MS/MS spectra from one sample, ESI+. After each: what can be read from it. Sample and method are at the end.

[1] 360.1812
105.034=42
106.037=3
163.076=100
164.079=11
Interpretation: [M+NH4]+ of C20H22O5; best candidate, uncertain: Di(propylene glycol) dibenzoate, CC(COCC(C)OC(=O)c1ccccc1)OC(=O)c1ccccc1. Likely class: Benzene and substituted derivatives. Confidence 0.63. Elutes at 325 s.
Possible structures for C20H22O5 [M+NH4]+ (probability): Di(propylene glycol) dibenzoate, CC(COCC(C)OC(=O)c1ccccc1)OC(=O)c1ccccc1, p=0.63 | 2-(2-benzoyloxypropoxy)propyl benzoate, CC(COC(=O)c1ccccc1)OCC(C)OC(=O)c1ccccc1, p=0.14 | 2-(1-benzoyloxypropan-2-yloxy)propyl benzoate, CC(COC(=O)c1ccccc1)OC(C)COC(=O)c1ccccc1, p=0.06 | 3-(3-benzoyloxypropoxy)propyl benzoate, O=C(OCCCOCCCOC(=O)c1ccccc1)c1ccccc1, p=0.04 | none of these, p=0.13
Peaks: m/z 163.076 C10H11O2+ | m/z 105.034 C7H5O+

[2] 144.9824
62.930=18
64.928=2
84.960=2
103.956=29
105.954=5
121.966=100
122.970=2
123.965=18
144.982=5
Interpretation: Reads as inorganic or metal-containing ion. Confidence 0.80. Elutes at 316 s.

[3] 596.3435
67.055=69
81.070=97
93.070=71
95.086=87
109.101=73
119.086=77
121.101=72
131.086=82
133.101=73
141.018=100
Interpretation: Ion C31H50NO10+, likely [M+NH4]+ of C31H46O10; structure open. A better scan would help confirm this. Confidence 0.83. Elutes at 319 s.
Peaks: m/z 141.018 C6H5O4+ | m/z 133.101 C10H13+ | m/z 131.086 C10H11+ | m/z 121.101 C9H13+ | m/z 119.086 C9H11+ | m/z 109.101 C8H13+ | m/z 95.086 C7H11+ | m/z 93.070 C7H9+ | m/z 81.070 C6H9+ | m/z 67.055 C5H7+

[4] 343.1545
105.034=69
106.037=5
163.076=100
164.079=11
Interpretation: [M+H]+ of C20H22O5; best candidate, uncertain: Di(propylene glycol) dibenzoate, CC(COCC(C)OC(=O)c1ccccc1)OC(=O)c1ccccc1. Likely class: Benzene and substituted derivatives. Confidence 0.61. Elutes at 330 s.
Possible structures for C20H22O5 [M+H]+ (probability): Di(propylene glycol) dibenzoate, CC(COCC(C)OC(=O)c1ccccc1)OC(=O)c1ccccc1, p=0.61 | 2-(2-benzoyloxypropoxy)propyl benzoate, CC(COC(=O)c1ccccc1)OCC(C)OC(=O)c1ccccc1, p=0.11 | 3-(3-benzoyloxypropoxy)propyl benzoate, O=C(OCCCOCCCOC(=O)c1ccccc1)c1ccccc1, p=0.10 | 2-(1-benzoyloxypropan-2-yloxy)propyl benzoate, CC(COC(=O)c1ccccc1)OC(C)COC(=O)c1ccccc1, p=0.09 | none of these, p=0.09
Peaks: m/z 163.076 C10H11O2+ | m/z 105.034 C7H5O+

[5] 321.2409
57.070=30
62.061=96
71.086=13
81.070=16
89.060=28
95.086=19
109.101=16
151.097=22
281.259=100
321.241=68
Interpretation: Best ion formula, uncertain: C18H34NaO3+. This spectrum alone may not be enough to confirm it. Much of the strong signal is not assigned to this ion. Elutes at 324 s.

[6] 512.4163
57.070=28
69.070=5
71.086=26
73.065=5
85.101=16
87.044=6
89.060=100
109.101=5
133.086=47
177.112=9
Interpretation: [M+NH4]+ of C26H54O8; a weak lead is Dodecylheptaglycol, CCCCCCCCCCCCOCCOCCOCCOCCOCCOCCOCCO or something close to it. Likely class: Organooxygen compounds. Confidence 0.53. Elutes at 334 s.
Possible structures for C26H54O8 [M+NH4]+ (probability): Dodecylheptaglycol, CCCCCCCCCCCCOCCOCCOCCOCCOCCOCCOCCO, p=0.53 | none of these, p=0.47
Peaks: m/z 177.112 C8H17O4+ | m/z 133.086 C6H13O3+ | m/z 109.101 C8H13+ | m/z 89.060 C4H9O2+ | m/z 87.044 C4H7O2+ | m/z 85.101 C6H13+ | m/z 73.065 C4H9O+ | m/z 71.086 C5H11+ | m/z 69.070 C5H9+ | m/z 57.070 C4H9+

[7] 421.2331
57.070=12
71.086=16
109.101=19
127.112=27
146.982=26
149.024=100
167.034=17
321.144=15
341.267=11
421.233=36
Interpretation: Ion formula C18H39NaO7P+; adduct and structure open. A better scan would help confirm this. Confidence 0.98. Elutes at 327 s.
Peaks: m/z 421.233 C18H39NaO7P+ (precursor) | m/z 341.267 C18H38NaO4+ (HPO3 lost) | m/z 321.144 C12H27NaO6P+ | m/z 146.982 C2H5NaO4P+ | m/z 127.112 C8H15O+ | m/z 109.101 C8H13+ | m/z 71.086 C5H11+ | m/z 57.070 C4H9+

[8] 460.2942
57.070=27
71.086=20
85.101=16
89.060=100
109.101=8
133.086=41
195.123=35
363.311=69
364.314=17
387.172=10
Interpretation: [M+NH4]+ of C20H42O8S; a weak lead is CCCCCCCCCCCCOCCOCCOCCOCCOS(=O)(=O)O or something close to it. Likely class: Organic sulfuric acids and derivatives. Confidence 0.54. Elutes at 330 s.
Possible structures for C20H42O8S [M+NH4]+ (probability): CCCCCCCCCCCCOCCOCCOCCOCCOS(=O)(=O)O, p=0.54 | none of these, p=0.46
Peaks: m/z 363.311 C20H43O5+ (H3NO3S lost) | m/z 195.123 C8H19O5+ | m/z 133.086 C6H13O3+ | m/z 109.101 C8H13+ | m/z 89.060 C4H9O2+ | m/z 85.101 C6H13+ | m/z 71.086 C5H11+ | m/z 57.070 C4H9+

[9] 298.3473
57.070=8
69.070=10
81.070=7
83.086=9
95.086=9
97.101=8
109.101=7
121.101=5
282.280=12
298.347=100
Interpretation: Best ion formula, uncertain: C20H44N+. Elutes at 318 s.

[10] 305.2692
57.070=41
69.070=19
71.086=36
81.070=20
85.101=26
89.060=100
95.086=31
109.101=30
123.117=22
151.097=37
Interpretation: [M+H]+ of C17H36O4; a weak lead is 2-[2-(2-undecoxyethoxy)ethoxy]ethanol, CCCCCCCCCCCOCCOCCOCCO or something close to it. Likely class: Organooxygen compounds. Confidence 0.59. Elutes at 331 s.
Possible structures for C17H36O4 [M+H]+ (probability): 2-[2-(2-undecoxyethoxy)ethoxy]ethanol, CCCCCCCCCCCOCCOCCOCCO, p=0.59 | none of these, p=0.41
Peaks: m/z 151.097 C6H15O4+ | m/z 123.117 C9H15+ | m/z 109.101 C8H13+ | m/z 95.086 C7H11+ | m/z 85.101 C6H13+ | m/z 81.070 C6H9+ | m/z 71.086 C5H11+ | m/z 69.070 C5H9+ | m/z 57.070 C4H9+

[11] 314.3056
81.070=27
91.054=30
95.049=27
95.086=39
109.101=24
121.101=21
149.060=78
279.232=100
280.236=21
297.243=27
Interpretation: Best ion formula, uncertain: C19H40NO2+. A better scan would help confirm this. Elutes at 333 s.

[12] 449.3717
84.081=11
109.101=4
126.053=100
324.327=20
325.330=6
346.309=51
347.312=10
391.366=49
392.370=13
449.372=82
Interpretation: [M+Na]+ of C25H50N2O3; a weak lead is carboxymethyl-dimethyl-[3-(octadecanoylamino)propyl]azanium, CCCCCCCCCCCCCCCCCC(=O)NCCC[N+](C)(C)CC(=O)[O-] or something close to it. Confidence 0.55. Elutes at 333 s.
Possible structures for C25H50N2O3 [M+Na]+ (probability): carboxymethyl-dimethyl-[3-(octadecanoylamino)propyl]azanium, CCCCCCCCCCCCCCCCCC(=O)NCCC[N+](C)(C)CC(=O)[O-], p=0.55 | none of these, p=0.45
Peaks: m/z 449.372 C25H50N2NaO3+ (precursor) | m/z 391.366 C23H48N2NaO+ (C2H2O2 lost) | m/z 346.309 C21H41NNaO+ | m/z 324.327 C21H42NO+ | m/z 126.053 C4H9NNaO2+ | m/z 109.101 C8H13+ | m/z 84.081 C5H10N+

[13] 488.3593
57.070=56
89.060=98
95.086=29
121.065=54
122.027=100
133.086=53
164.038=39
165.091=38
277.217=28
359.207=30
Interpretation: Ion formula C26H50NO7+; adduct and structure open. Likely class: Benzene and substituted derivatives. A better scan would help confirm this. Confidence 0.97. Elutes at 320 s.
Peaks: m/z 359.207 C18H31O7+ | m/z 165.091 C10H13O2+ | m/z 121.065 C8H9O+ | m/z 95.086 C7H11+ | m/z 57.070 C4H9+

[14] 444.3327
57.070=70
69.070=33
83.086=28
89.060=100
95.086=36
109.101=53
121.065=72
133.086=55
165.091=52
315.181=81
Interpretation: [M+NH4]+ of C24H42O6; best candidate, uncertain: CC(C)(C)CC(C)(C)c1ccc(OCCOCCOCCOCCOCCO)cc1. Confidence 0.55. Elutes at 322 s.
Possible structures for C24H42O6 [M+NH4]+ (probability): CC(C)(C)CC(C)(C)c1ccc(OCCOCCOCCOCCOCCO)cc1, p=0.55 | none of these, p=0.45
Peaks: m/z 315.181 C16H27O6+ | m/z 165.091 C10H13O2+ | m/z 121.065 C8H9O+ | m/z 109.101 C8H13+ | m/z 95.086 C7H11+ | m/z 83.086 C6H11+ | m/z 69.070 C5H9+ | m/z 57.070 C4H9+

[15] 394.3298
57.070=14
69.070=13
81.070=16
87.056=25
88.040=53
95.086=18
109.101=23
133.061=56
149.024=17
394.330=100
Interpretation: Best ion formula, uncertain: C22H45NNaO3+. This ion alone may not settle the call. Confidence 0.88. Elutes at 320 s.
Peaks: m/z 394.330 C22H45NNaO3+ (precursor) | m/z 109.101 C8H13+ | m/z 95.086 C7H11+ | m/z 88.040 C3H6NO2+ | m/z 81.070 C6H9+ | m/z 69.070 C5H9+ | m/z 57.070 C4H9+

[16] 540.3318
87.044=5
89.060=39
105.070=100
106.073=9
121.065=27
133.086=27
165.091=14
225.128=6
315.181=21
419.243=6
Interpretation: Fragments with one fitting formula: 165.091 C10H13O2+, 133.086 C6H13O3+, 121.065 C8H9O+, 105.070 C8H9+, 89.060 C4H9O2+. Possible markers: 133.086 (polyethylene glycol unit), 89.060 (polyethylene glycol unit). Formula: undetermined. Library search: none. Elutes at 332 s.

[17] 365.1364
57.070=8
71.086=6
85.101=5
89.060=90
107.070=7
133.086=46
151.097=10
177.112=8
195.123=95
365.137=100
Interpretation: Best ion formula, uncertain: C20H22NaO5+. Confidence 0.51. Elutes at 328 s.
Peaks: m/z 365.137 C20H22NaO5+ (precursor) | m/z 151.097 C6H15O4+ | m/z 107.070 C4H11O3+ | m/z 85.101 C6H13+ | m/z 71.086 C5H11+ | m/z 57.070 C4H9+

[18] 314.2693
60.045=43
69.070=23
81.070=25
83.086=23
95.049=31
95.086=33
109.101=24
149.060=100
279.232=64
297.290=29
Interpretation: Ion formula C18H36NO3+; adduct and structure open. Confidence 1.00. Elutes at 326 s.
Peaks: m/z 279.232 C18H31O2+ (H2O + NH3 lost) | m/z 109.101 C8H13+ | m/z 95.086 C7H11+ | m/z 95.049 C6H7O+ | m/z 83.086 C6H11+ | m/z 81.070 C6H9+ | m/z 69.070 C5H9+

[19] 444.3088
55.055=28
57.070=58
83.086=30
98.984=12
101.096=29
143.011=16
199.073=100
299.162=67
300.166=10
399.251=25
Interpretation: Ion C20H47NO7P+, likely [M+NH4]+ of C20H43O7P; structure open. Confidence 0.86. Elutes at 326 s.
Peaks: m/z 399.251 C18H40O7P+ (C2H7N lost) | m/z 299.162 C12H28O6P+ | m/z 199.073 C6H16O5P+ | m/z 143.011 C2H8O5P+ | m/z 101.096 C6H13O+ | m/z 98.984 H4O4P+ | m/z 83.086 C6H11+ | m/z 57.070 C4H9+ | m/z 55.055 C4H7+

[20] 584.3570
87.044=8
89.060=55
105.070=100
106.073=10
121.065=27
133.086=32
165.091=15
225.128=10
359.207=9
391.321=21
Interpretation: Fragments with one fitting formula: 133.086 C6H13O3+, 121.065 C8H9O+, 105.070 C8H9+, 89.060 C4H9O2+, 87.044 C4H7O2+. Possible markers: 133.086 (polyethylene glycol unit), 89.060 (polyethylene glycol unit). Formula: undetermined. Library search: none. Elutes at 331 s.

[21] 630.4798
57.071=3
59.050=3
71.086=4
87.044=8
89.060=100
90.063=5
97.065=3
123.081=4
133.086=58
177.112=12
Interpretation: [M+NH4]+ of C31H64O11; a weak lead is CCCCCCCCCCCOCCOCCOCCOCCOCCOCCOCCOCCOCCOCCO or something close to it. Likely class: Organooxygen compounds. Confidence 0.57. Elutes at 323 s.
Possible structures for C31H64O11 [M+NH4]+ (probability): CCCCCCCCCCCOCCOCCOCCOCCOCCOCCOCCOCCOCCOCCO, p=0.57 | none of these, p=0.43
Peaks: m/z 177.112 C8H17O4+ | m/z 133.086 C6H13O3+ | m/z 123.081 C8H11O+ | m/z 89.060 C4H9O2+ | m/z 87.044 C4H7O2+ | m/z 71.086 C5H11+

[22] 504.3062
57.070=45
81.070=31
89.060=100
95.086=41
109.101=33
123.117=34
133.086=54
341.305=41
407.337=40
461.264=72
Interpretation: A weak lead: LPE 18:0, C23H48NO7P, [M+Na]+. Confidence 0.58. Elutes at 335 s.
Peaks: m/z 461.264 C21H43NaO7P+ (C2H5N lost) | m/z 341.305 C21H41O3+ | m/z 133.086 C6H13O3+ | m/z 123.117 C9H15+ | m/z 109.101 C8H13+ | m/z 95.086 C7H11+ | m/z 89.060 C4H9O2+ | m/z 81.070 C6H9+ | m/z 57.070 C4H9+

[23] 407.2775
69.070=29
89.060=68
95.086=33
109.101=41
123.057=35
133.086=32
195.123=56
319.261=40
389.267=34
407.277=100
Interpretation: Ion C22H40NaO5+, likely [M+Na]+ of C22H40O5; structure open. This ion alone may not settle the call. Confidence 0.81. Elutes at 316 s.
Peaks: m/z 407.277 C22H40NaO5+ (precursor) | m/z 389.267 C22H38NaO4+ (H2O lost) | m/z 319.261 C19H36NaO2+ (C3H4O3 lost) | m/z 195.123 C8H19O5+ | m/z 109.101 C8H13+ | m/z 95.086 C7H11+ | m/z 69.070 C5H9+

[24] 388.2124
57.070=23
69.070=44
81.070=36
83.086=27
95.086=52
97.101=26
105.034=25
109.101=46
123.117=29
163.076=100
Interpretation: Best ion formula, uncertain: C22H30NO5+. Confidence 0.57. Elutes at 329 s.
Peaks: m/z 163.076 C10H11O2+ | m/z 123.117 C9H15+ | m/z 109.101 C8H13+ | m/z 105.034 C7H5O+ | m/z 97.101 C7H13+ | m/z 95.086 C7H11+ | m/z 83.086 C6H11+ | m/z 81.070 C6H9+ | m/z 69.070 C5H9+ | m/z 57.070 C4H9+

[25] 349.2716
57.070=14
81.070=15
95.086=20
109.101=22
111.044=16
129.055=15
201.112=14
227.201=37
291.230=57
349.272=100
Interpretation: Ion C20H38NaO3+, likely [M+Na]+ of C20H38O3; structure open. This ion alone may not settle the call. Confidence 0.80. Elutes at 326 s.
Peaks: m/z 349.272 C20H38NaO3+ (precursor) | m/z 291.230 C17H32NaO2+ (C3H6O lost) | m/z 227.201 C14H27O2+ | m/z 129.055 C6H9O3+ | m/z 111.044 C6H7O2+ | m/z 109.101 C8H13+ | m/z 95.086 C7H11+ | m/z 81.070 C6H9+ | m/z 57.070 C4H9+

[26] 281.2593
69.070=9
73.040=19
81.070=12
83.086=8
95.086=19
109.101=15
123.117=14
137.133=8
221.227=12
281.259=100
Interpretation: Ranked ion formulas (unconfirmed): C17H33N2O+, score 0.64. If C17H33N2O+: assigned ions: 221.227 C16H29+, 137.133 C10H17+, 123.117 C9H15+, 109.101 C8H13+, 95.086 C7H11+, 83.086 C6H11+, 81.070 C6H9+, 73.040 C2H5N2O+, 69.070 C5H9+. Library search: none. Elutes at 321 s.

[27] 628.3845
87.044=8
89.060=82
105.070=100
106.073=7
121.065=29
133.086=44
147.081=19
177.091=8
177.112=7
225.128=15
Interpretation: Fragments with one fitting formula: 133.086 C6H13O3+, 121.065 C8H9O+, 105.070 C8H9+, 89.060 C4H9O2+, 87.044 C4H7O2+. Possible markers: 133.086 (polyethylene glycol unit), 89.060 (polyethylene glycol unit). Ranked ion formulas (unconfirmed): C36H54NO8+, score 0.48. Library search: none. Elutes at 328 s.

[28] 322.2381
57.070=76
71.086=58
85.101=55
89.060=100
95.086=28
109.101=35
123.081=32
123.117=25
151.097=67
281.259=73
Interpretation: Ion C19H32NO3+, likely [M+NH4]+ of C19H28O3; structure open. Confidence 0.88. Elutes at 321 s.
Peaks: m/z 123.117 C9H15+ | m/z 123.081 C8H11O+ | m/z 109.101 C8H13+ | m/z 95.086 C7H11+ | m/z 85.101 C6H13+ | m/z 71.086 C5H11+ | m/z 57.070 C4H9+

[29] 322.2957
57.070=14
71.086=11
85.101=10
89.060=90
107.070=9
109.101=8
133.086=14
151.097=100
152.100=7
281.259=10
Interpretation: [M+NH4]+ of C17H36O4; probably 2-[2-(2-undecoxyethoxy)ethoxy]ethanol, CCCCCCCCCCCOCCOCCOCCO or a near isomer. Likely class: Organooxygen compounds. Confidence 0.70. Elutes at 330 s.
Possible structures for C17H36O4 [M+NH4]+ (probability): 2-[2-(2-undecoxyethoxy)ethoxy]ethanol, CCCCCCCCCCCOCCOCCOCCO, p=0.70 | none of these, p=0.30
Peaks: m/z 151.097 C6H15O4+ | m/z 109.101 C8H13+ | m/z 107.070 C4H11O3+ | m/z 85.101 C6H13+ | m/z 71.086 C5H11+ | m/z 57.070 C4H9+

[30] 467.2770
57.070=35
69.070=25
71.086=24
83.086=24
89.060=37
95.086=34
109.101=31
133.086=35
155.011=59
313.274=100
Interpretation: Best ion formula, uncertain: C22H44O8P+. Confidence 0.68. Elutes at 320 s.
Peaks: m/z 313.274 C19H37O3+ | m/z 155.011 C3H8O5P+ | m/z 133.086 C6H13O3+ | m/z 109.101 C8H13+ | m/z 95.086 C7H11+ | m/z 89.060 C4H9O2+ | m/z 83.086 C6H11+ | m/z 71.086 C5H11+ | m/z 69.070 C5H9+ | m/z 57.070 C4H9+

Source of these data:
Organism: Mus musculus
MS platform: Q Exactive
Sample: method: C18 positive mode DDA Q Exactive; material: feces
Title: Maternal Infant Mouse Antibiotics
Keywords: antibiotics, milk
Accession: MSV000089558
